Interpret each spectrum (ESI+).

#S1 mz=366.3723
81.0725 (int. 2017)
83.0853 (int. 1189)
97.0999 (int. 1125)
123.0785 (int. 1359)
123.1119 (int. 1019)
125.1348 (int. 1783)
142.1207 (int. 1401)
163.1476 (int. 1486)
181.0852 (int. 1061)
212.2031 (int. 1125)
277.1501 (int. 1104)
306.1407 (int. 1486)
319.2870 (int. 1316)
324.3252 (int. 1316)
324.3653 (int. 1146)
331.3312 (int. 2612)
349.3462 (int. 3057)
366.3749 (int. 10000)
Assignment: Composition C24H48NO+; not identified further. This scan alone may not settle the call. tR 12.1 min.

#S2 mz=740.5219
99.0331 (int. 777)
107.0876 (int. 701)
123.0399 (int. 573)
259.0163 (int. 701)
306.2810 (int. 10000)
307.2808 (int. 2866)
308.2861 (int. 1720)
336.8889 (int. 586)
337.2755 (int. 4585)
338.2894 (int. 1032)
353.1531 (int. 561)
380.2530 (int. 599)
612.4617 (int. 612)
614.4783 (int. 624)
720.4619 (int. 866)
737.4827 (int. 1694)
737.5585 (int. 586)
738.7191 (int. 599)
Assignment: Best ion formula, uncertain: C41H75NO8P+. tR 11.9 min.

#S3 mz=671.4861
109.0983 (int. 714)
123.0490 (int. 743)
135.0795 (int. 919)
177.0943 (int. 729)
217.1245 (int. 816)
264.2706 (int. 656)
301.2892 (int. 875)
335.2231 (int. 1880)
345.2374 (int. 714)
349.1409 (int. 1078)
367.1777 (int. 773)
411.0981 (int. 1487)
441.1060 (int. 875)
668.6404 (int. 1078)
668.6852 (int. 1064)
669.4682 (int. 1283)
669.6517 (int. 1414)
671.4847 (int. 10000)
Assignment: Best ion formula, uncertain: C39H68NaO7+. Another ion of the same compound would help confirm this. tR 11.7 min.

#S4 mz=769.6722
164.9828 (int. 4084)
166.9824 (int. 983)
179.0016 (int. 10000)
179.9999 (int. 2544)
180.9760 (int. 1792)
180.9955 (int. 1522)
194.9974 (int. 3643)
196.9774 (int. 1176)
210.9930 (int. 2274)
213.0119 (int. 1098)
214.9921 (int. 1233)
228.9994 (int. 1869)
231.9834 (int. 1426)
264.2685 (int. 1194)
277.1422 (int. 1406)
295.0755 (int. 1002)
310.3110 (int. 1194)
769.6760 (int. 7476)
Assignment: No confident match or formula. tR 12.1 min.

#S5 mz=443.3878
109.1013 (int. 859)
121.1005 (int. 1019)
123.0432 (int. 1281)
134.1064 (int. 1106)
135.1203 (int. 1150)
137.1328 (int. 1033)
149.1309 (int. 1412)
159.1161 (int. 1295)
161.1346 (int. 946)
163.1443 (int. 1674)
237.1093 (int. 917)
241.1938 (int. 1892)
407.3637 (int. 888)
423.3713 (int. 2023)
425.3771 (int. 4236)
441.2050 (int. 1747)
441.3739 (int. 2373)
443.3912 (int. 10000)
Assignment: Best ion formula, uncertain: C30H51O2+. tR 11.3 min.

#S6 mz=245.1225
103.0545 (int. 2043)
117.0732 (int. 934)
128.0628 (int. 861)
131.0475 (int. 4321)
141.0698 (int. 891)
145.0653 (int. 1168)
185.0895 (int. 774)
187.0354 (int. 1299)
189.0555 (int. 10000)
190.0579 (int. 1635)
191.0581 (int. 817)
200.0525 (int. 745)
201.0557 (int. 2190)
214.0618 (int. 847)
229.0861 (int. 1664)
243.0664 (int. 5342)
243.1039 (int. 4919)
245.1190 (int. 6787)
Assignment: Not annotated. tR 15.0 min.

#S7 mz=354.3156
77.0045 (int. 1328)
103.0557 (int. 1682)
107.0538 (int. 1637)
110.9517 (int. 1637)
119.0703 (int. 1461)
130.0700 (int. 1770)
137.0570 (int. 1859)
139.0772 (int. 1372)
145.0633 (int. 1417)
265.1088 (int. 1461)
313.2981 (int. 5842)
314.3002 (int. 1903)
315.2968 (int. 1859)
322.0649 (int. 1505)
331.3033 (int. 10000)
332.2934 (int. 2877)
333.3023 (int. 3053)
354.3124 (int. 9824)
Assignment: Low-mass fragments fit 119.0703 C5H11O3+. tR 10.7 min.

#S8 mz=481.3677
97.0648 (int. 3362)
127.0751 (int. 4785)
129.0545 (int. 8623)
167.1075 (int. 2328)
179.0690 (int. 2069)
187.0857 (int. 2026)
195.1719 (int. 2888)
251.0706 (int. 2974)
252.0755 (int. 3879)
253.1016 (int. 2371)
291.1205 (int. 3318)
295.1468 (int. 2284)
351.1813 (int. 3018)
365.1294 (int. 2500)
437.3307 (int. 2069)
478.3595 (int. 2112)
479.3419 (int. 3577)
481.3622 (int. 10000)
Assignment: Low-mass fragments fit 129.0545 C6H9O3+, 127.0751 C7H11O2+, 97.0648 C6H9O+. tR 11.6 min.

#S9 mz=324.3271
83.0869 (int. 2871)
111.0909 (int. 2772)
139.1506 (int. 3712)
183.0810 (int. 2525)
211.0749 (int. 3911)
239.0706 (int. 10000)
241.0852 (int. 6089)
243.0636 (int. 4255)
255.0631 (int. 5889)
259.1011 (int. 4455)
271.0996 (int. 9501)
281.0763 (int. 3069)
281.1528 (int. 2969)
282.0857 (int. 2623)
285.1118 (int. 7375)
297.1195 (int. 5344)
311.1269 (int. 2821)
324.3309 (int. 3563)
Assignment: Not annotated. tR 10.8 min.

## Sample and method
Organism or sample type: Citrus sinensis
Acquired on: maXis 4G
Preparation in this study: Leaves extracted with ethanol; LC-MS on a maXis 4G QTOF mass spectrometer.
Extract: ethanol
Method: maXis 4G LC-MS
Material: leaf
Dataset: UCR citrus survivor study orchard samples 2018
